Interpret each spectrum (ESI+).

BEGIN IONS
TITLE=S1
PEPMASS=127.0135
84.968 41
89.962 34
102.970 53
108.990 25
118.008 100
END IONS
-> Likely inorganic or metal-containing ion. A better scan would help confirm this. It comes off at 261 s.

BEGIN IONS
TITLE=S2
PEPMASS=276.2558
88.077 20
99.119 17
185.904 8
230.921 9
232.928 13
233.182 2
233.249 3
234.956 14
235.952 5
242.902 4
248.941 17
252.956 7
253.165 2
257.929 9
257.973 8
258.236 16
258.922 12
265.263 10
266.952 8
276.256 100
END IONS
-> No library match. Formula: undetermined. Neutral losses: HNCO to 233.249. Low-mass fragments fit 88.077 C4H10NO+. It comes off at 267 s.

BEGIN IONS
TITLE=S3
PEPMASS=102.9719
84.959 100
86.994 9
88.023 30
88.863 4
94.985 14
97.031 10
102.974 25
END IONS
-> Likely inorganic or metal-containing ion. A better scan would help confirm this. It comes off at 264 s.

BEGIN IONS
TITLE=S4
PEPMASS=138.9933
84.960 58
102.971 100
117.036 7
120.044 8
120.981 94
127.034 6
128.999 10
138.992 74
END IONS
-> Probably not a sample metabolite as such: calcium adduct ion, CaCH7O5+. It comes off at 264 s.

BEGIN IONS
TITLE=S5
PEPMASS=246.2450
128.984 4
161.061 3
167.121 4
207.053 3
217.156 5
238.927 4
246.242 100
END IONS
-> Best ion formula, uncertain: C14H32NO2+. A better scan would help confirm this. It comes off at 241 s.

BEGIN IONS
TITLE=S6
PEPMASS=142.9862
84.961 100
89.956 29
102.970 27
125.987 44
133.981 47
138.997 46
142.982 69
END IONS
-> Likely inorganic or metal-containing ion. It comes off at 244 s.

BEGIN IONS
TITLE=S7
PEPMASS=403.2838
226.216 100 C14H28NO+
227.219 18
270.245 32 C16H32NO2+
271.243 3
284.222 13 C16H30NO3+
285.222 3
403.287 13
END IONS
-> Best ion formula, uncertain: C20H39N2O6+. Likely class: Carboxylic acids and derivatives. It comes off at 270 s.
Candidates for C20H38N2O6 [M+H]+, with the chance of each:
- CCCCCCCCCCCC(=O)N(CCO)CCN(CC(=O)O)CC(=O)O: 0.28
- CCCCCCCCCCCC(=O)NCCN(CCOCC(=O)O)CC(=O)O: 0.10
- other: 0.62

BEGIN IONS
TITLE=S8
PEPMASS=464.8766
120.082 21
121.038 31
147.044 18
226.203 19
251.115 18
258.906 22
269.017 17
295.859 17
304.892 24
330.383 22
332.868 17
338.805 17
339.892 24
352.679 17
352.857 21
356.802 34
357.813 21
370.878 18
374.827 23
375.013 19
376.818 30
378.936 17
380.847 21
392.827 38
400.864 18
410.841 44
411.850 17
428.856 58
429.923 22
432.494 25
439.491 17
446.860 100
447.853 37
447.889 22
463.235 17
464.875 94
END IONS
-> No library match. Formula: undetermined. Neutral losses: NH3 to 447.853, 2 H2O to 428.856, 3 H2O to 410.841, CH2O2 + H2O to 400.864. It comes off at 262 s.

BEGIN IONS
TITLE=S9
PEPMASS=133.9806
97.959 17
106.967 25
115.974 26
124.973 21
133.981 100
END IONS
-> Likely inorganic or metal-containing ion. A better scan would help confirm this. It comes off at 255 s.

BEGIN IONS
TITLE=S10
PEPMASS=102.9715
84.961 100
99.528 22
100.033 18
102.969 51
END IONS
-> Likely inorganic or metal-containing ion. It comes off at 263 s.

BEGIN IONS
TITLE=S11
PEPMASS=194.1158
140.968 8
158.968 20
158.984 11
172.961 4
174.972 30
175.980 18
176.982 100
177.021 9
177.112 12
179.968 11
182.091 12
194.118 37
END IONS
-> Best ion formula, uncertain: C11H16NO2+. A better scan would help confirm this. Much of the strong signal is not assigned to this ion. It comes off at 252 s.

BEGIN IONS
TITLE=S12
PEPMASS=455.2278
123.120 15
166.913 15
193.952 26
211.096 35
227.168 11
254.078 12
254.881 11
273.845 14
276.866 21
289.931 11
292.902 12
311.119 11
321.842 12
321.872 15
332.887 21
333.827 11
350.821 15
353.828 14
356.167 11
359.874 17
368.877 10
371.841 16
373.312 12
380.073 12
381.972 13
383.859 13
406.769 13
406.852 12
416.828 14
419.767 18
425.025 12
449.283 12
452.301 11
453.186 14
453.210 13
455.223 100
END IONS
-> Composition C21H36NaO9+; not identified further. This ion alone may not settle the call. Much of the strong signal is not assigned to this ion. It comes off at 257 s.

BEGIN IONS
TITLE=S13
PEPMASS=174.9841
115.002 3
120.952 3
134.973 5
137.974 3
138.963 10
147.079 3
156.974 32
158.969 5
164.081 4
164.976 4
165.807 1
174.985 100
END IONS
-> Likely inorganic or metal-containing ion. A better scan would help confirm this. It comes off at 261 s.

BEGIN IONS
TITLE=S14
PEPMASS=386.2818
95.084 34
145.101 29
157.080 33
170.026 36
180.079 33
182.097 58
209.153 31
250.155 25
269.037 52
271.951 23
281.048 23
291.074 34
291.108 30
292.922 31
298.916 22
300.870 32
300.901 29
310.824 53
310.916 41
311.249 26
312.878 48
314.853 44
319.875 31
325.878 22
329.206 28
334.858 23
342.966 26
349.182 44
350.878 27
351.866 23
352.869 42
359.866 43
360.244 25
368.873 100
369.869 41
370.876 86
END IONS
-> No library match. Formula: undetermined. Neutral losses: C2H5NO2 to 311.249. It comes off at 262 s.

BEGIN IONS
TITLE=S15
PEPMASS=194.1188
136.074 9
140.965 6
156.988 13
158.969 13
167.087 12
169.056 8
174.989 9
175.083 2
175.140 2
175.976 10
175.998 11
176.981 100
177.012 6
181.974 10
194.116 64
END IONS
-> Best ion formula, uncertain: C11H16NO2+. A better scan would help confirm this. Much of the strong signal is not assigned to this ion. It comes off at 268 s.

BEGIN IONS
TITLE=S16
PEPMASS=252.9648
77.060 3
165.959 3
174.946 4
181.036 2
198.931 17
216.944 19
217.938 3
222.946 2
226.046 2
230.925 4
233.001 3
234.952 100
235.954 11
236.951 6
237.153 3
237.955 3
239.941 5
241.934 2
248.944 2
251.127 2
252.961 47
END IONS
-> Likely inorganic or metal-containing ion. It comes off at 246 s.

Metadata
Source: Homo sapiens
Instrument: maXis
Extract: ethanol-water 1:1
Material: facial skin swab
Clinical group: healthy
Method: C18 reverse phase, ESI positive, maXis
Data set: Shiseido skin samples
MassIVE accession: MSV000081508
